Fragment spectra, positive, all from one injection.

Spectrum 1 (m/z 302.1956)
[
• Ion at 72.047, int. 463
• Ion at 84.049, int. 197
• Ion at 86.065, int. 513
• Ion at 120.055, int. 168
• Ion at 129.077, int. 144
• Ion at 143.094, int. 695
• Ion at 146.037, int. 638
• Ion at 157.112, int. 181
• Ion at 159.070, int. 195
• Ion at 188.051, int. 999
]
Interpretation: Formula: undetermined. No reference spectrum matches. It comes off at 2.1 min.

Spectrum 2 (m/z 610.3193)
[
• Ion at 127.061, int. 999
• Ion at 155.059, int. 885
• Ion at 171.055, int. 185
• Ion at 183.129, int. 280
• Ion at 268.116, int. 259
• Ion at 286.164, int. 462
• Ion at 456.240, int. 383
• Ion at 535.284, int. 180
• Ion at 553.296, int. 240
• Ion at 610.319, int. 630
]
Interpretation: Mass differences fit C2H5NO2 to 535.284. Formula: undetermined. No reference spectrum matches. It comes off at 2.2 min.

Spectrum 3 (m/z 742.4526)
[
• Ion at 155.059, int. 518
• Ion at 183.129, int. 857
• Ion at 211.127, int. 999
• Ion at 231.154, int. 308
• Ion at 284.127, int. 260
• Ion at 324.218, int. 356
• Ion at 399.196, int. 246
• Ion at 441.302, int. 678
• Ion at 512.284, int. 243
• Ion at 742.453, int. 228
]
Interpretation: Tentative composition C38H60N7O8+. The call may need more than this one scan. It comes off at 3.6 min.
Possible structures for C38H59N7O8 [M+H]+ (probability): CCC(C)C(NC(=O)C(NC(=O)C1CCCN1C(=O)C(Cc1ccccc1)NC(=O)C1CCCN1C(=O)CN)C(C)CC)C(=O)NC(C(=O)O)C(C)C (11%) | CCC(C)C(NC(=O)C1CCCN1C(=O)C(Cc1ccccc1)NC(=O)C1CCCN1C(=O)CN)C(=O)NC(CC(C)C)C(=O)NC(C(=O)O)C(C)C (6%) | none of these (83%)

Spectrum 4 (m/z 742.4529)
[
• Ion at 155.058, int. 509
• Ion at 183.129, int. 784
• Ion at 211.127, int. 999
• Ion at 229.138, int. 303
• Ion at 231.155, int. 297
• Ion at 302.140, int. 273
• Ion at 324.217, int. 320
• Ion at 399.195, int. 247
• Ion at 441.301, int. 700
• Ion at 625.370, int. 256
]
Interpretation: Tentative composition C38H60N7O8+. The call may need more than this one scan. It comes off at 3.6 min.
Possible structures for C38H59N7O8 [M+H]+ (probability): CCC(C)C(NC(=O)C(NC(=O)C1CCCN1C(=O)C(Cc1ccccc1)NC(=O)C1CCCN1C(=O)CN)C(C)CC)C(=O)NC(C(=O)O)C(C)C (11%) | CCC(C)C(NC(=O)C1CCCN1C(=O)C(Cc1ccccc1)NC(=O)C1CCCN1C(=O)CN)C(=O)NC(CC(C)C)C(=O)NC(C(=O)O)C(C)C (6%) | none of these (83%)

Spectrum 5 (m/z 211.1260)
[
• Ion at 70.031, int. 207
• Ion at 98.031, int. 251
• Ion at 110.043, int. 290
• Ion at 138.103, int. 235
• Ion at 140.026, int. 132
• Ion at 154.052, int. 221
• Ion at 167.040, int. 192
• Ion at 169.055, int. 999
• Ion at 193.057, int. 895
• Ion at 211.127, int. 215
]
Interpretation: Formula: undetermined. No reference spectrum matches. It comes off at 4.0 min.

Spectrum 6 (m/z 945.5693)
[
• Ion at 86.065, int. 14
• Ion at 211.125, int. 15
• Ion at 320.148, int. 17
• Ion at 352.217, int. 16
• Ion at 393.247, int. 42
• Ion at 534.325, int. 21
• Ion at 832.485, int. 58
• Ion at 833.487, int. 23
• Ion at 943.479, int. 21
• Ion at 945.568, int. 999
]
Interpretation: Formula: undetermined. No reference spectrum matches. It comes off at 4.5 min.

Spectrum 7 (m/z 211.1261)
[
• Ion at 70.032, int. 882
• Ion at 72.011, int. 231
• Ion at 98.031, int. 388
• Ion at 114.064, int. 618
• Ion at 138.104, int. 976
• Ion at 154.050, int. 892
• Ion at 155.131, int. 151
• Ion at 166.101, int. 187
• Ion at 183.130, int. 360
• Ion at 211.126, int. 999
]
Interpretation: Formula: undetermined. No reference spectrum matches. It comes off at 2.7 min.

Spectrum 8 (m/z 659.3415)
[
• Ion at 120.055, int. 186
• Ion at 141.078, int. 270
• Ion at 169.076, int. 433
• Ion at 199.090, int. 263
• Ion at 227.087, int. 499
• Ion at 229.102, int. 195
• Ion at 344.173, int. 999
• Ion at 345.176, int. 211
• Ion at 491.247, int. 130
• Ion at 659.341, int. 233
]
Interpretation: Tentative composition C32H47N6O9+. The call may need more than this one scan. It comes off at 3.0 min.
Possible structures for C32H46N6O9 [M+H]+ (probability): CC(N)C(=O)N1CCCC1C(=O)NC(Cc1ccccc1)C(=O)N1CCCC1C(=O)NC(CCC(=O)O)C(=O)NC(C(=O)O)C(C)C (in silico) (13%) | none of these (87%)

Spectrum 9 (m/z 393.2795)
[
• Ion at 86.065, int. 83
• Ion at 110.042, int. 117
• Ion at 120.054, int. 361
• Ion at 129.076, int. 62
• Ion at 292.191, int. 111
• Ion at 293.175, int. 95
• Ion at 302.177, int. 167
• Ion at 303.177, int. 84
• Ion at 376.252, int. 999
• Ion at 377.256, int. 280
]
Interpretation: Mass differences fit NH3 to 376.252. Formula candidates: C19H41N2O4S+ 0.46. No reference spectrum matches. It comes off at 4.5 min.

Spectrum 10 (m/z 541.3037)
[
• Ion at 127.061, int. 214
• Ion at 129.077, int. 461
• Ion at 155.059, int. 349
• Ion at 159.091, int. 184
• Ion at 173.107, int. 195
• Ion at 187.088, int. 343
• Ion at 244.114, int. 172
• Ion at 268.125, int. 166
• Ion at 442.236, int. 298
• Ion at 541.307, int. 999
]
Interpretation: By mass alone: 173.107 C11H13N2+. Formula: undetermined. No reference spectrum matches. It comes off at 2.1 min.

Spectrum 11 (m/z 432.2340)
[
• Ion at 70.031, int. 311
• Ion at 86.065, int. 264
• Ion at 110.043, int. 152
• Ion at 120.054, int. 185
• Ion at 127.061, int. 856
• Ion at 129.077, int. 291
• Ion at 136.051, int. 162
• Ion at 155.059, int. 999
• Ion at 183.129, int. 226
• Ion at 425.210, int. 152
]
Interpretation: Formula: undetermined. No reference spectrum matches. It comes off at 2.3 min.

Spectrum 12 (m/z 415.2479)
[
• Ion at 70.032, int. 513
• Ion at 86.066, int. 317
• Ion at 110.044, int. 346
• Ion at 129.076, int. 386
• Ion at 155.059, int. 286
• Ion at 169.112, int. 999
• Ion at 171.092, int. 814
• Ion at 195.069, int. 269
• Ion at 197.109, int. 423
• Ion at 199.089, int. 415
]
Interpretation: By mass alone: 171.092 C11H11N2+. Formula: undetermined. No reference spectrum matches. It comes off at 2.1 min.

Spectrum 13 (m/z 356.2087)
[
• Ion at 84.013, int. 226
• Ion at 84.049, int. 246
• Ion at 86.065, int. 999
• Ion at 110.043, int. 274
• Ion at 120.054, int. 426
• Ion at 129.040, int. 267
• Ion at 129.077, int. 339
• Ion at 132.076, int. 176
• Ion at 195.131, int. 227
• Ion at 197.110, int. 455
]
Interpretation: Formula: undetermined. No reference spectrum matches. It comes off at 3.1 min.

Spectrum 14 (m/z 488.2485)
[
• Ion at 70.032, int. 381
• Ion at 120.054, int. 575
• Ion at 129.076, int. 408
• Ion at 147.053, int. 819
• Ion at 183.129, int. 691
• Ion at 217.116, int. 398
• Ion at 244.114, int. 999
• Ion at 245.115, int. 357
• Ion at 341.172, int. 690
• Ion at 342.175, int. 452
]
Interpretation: Formula: undetermined. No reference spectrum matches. It comes off at 2.2 min.

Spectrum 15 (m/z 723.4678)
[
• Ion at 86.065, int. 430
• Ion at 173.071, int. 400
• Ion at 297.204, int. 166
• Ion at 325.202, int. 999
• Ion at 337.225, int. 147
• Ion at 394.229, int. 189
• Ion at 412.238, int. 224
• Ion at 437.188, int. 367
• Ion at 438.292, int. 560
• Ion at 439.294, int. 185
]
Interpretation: Formula: undetermined. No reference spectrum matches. It comes off at 4.5 min.

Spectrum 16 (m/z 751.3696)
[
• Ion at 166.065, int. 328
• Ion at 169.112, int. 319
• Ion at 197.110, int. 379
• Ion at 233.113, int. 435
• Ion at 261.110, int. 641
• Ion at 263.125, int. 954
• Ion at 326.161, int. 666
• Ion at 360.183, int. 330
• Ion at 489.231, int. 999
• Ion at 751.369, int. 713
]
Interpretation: Tentative composition C38H51N6O10+. The call may need more than this one scan. It comes off at 3.1 min.
Possible structures for C38H50N6O10 [M+H]+ (probability): CC(C)C(NC(=O)C1CCCN1C(=O)C(N)Cc1ccc(O)cc1)C(=O)NC(CCC(=O)O)C(=O)N1CCCC1C(=O)NC(Cc1ccccc1)C(=O)O (49%) | none of these (51%)

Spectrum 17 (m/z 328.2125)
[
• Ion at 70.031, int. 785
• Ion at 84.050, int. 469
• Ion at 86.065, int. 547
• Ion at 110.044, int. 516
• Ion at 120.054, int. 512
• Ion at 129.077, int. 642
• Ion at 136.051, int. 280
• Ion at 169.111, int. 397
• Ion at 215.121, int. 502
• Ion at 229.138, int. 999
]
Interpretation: Formula: undetermined. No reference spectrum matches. It comes off at 2.4 min.

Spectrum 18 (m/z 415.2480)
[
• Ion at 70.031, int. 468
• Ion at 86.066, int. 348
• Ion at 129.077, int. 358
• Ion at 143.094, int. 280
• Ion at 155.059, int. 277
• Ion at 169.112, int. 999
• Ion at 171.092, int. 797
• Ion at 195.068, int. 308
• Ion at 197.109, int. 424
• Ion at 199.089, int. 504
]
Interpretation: By mass alone: 171.092 C11H11N2+. Formula: undetermined. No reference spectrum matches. It comes off at 2.0 min.

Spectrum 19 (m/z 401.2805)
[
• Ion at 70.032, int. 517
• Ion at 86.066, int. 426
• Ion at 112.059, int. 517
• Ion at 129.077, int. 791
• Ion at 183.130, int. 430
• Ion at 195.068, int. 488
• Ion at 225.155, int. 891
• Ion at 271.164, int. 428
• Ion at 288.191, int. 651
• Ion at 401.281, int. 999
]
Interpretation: Formula: undetermined. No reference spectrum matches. It comes off at 2.1 min.

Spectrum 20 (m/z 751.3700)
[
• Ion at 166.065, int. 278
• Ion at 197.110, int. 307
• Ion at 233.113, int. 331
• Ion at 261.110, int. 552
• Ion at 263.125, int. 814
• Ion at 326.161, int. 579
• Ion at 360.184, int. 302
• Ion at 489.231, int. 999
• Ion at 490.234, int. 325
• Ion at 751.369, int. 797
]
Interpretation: Tentative composition C38H51N6O10+. The call may need more than this one scan. It comes off at 3.0 min.
Possible structures for C38H50N6O10 [M+H]+ (probability): CC(C)C(NC(=O)C1CCCN1C(=O)C(N)Cc1ccc(O)cc1)C(=O)NC(CCC(=O)O)C(=O)N1CCCC1C(=O)NC(Cc1ccccc1)C(=O)O (35%) | none of these (65%)

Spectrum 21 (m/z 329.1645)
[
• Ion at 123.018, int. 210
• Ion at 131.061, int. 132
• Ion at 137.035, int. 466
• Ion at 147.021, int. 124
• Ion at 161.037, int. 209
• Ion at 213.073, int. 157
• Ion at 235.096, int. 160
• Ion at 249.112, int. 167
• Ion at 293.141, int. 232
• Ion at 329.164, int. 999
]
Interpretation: Reads as calcium adduct ion (CaC16H28NO2Na+). It comes off at 3.6 min.

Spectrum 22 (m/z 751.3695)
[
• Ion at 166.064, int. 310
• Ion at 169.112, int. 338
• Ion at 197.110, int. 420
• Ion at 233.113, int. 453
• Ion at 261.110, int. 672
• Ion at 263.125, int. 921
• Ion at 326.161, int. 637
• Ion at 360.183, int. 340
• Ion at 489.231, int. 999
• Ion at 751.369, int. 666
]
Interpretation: Tentative composition C38H51N6O10+. The call may need more than this one scan. It comes off at 3.1 min.
Possible structures for C38H50N6O10 [M+H]+ (probability): CC(C)C(NC(=O)C1CCCN1C(=O)C(N)Cc1ccc(O)cc1)C(=O)NC(CCC(=O)O)C(=O)N1CCCC1C(=O)NC(Cc1ccccc1)C(=O)O (42%) | none of these (58%)

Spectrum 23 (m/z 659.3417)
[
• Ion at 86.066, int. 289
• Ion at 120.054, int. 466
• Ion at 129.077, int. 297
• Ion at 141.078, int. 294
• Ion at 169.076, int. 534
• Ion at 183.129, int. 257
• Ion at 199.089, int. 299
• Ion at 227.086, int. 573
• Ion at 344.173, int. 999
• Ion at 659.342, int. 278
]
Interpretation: Tentative composition C32H47N6O9+. The call may need more than this one scan. It comes off at 3.0 min.
Possible structures for C32H46N6O9 [M+H]+ (probability): CC(N)C(=O)N1CCCC1C(=O)NC(Cc1ccccc1)C(=O)N1CCCC1C(=O)NC(CCC(=O)O)C(=O)NC(C(=O)O)C(C)C (in silico) (17%) | none of these (83%)

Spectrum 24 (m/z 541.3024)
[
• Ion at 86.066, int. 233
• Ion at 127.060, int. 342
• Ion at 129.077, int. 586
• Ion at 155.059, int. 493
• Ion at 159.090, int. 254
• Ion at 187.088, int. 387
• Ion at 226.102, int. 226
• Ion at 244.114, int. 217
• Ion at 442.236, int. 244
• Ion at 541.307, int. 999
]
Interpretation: Formula: undetermined. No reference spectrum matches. It comes off at 2.1 min.

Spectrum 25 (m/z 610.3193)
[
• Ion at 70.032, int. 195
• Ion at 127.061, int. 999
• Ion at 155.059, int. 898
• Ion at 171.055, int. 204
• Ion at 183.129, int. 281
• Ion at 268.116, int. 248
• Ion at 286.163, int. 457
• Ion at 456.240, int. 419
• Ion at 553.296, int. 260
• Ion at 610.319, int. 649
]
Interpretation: Formula: undetermined. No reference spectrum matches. It comes off at 2.2 min.

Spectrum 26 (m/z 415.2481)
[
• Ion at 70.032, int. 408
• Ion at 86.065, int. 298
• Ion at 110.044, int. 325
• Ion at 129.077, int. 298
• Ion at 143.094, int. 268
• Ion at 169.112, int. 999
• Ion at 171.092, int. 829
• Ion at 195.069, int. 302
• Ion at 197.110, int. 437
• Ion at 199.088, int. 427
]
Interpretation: By mass alone: 171.092 C11H11N2+. Formula: undetermined. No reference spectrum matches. It comes off at 2.1 min.

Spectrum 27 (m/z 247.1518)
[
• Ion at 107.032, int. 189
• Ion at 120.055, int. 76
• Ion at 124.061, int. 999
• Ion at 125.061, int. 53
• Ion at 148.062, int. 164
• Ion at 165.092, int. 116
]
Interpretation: Formula: undetermined. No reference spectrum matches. It comes off at 6.4 min.

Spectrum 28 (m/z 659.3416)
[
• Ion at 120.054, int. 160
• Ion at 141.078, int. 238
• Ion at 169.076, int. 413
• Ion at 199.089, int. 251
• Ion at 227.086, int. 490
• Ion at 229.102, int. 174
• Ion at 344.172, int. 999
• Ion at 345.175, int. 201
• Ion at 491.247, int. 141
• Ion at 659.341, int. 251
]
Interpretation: Tentative composition C32H47N6O9+. The call may need more than this one scan. It comes off at 3.0 min.
Possible structures for C32H46N6O9 [M+H]+ (probability): CC(N)C(=O)N1CCCC1C(=O)NC(Cc1ccccc1)C(=O)N1CCCC1C(=O)NC(CCC(=O)O)C(=O)NC(C(=O)O)C(C)C (in silico) (13%) | none of these (87%)

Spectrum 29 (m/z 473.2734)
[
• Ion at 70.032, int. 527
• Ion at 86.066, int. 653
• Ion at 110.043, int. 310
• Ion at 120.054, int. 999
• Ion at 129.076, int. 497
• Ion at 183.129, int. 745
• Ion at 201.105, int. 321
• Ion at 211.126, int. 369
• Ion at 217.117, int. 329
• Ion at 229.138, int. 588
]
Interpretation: Formula: undetermined. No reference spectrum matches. It comes off at 3.1 min.

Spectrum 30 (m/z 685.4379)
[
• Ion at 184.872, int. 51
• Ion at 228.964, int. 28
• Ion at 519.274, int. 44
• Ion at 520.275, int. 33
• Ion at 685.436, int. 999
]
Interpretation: The ion is C42H63NaO4P+. This ion alone may not settle the call. It comes off at 6.4 min.

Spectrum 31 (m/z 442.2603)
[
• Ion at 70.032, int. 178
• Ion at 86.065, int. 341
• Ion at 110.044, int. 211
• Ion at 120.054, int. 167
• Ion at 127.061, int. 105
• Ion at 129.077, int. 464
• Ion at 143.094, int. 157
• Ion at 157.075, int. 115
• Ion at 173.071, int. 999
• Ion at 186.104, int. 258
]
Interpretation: Formula: undetermined. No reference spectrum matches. It comes off at 2.6 min.

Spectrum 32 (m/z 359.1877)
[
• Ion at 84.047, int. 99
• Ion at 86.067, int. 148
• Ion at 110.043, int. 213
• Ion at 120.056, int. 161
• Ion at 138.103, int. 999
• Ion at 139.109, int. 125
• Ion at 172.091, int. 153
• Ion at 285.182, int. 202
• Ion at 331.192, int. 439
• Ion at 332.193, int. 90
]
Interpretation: Mass differences fit CO to 331.192. Formula: undetermined. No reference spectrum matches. It comes off at 4.4 min.

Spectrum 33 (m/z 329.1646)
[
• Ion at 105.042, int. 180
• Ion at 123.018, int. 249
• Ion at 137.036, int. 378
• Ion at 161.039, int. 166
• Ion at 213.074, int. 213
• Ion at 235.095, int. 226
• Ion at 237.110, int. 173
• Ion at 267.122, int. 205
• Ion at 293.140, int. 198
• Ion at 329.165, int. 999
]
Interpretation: Reads as calcium adduct ion (CaC16H28NO2Na+). It comes off at 3.6 min.

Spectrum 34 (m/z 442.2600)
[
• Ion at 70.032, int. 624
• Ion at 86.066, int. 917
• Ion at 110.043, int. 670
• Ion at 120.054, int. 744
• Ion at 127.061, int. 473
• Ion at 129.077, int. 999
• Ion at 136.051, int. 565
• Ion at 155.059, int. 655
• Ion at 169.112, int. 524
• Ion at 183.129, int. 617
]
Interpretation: Formula: undetermined. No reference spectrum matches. It comes off at 2.5 min.

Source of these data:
Source: Paenibacillus
Acquired on: impact HD
Preparation in this study: Culture extracts by C18 SPE eluted with methanol; UltiMate 3000 UPLC, Kinetex C18 column (50x2.1 mm), Bruker maXis Impact Q-TOF, ESI positive mode.
Material: bacterial culture extract
Treatment: coffee extract
Time: 48 h
Medium: Nutrient Broth
Data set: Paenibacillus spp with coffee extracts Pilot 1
